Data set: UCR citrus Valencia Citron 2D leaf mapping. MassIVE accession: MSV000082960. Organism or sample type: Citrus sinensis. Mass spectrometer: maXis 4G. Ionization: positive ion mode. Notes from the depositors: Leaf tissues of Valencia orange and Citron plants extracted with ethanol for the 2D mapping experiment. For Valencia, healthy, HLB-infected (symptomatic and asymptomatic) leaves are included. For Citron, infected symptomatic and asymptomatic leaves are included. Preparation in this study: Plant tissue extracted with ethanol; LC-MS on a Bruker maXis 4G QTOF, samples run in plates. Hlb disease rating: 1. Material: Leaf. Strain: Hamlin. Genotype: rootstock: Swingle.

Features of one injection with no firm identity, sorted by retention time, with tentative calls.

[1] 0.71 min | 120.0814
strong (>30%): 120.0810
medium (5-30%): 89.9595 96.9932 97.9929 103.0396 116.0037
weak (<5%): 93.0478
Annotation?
The ion is C8H10N+. This scan alone may not settle the call.

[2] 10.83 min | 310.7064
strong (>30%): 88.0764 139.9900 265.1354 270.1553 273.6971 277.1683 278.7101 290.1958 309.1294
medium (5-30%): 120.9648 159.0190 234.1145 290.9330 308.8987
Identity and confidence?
By mass alone: 88.0764 C4H10NO+.

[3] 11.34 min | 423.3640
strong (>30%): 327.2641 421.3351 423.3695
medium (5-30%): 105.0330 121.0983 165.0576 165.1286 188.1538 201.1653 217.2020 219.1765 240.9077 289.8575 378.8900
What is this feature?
By mass alone: 165.1286 C11H17O+.

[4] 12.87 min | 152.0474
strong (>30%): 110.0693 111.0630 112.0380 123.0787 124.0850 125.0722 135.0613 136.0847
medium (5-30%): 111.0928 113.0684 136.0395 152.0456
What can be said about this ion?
Not annotated.
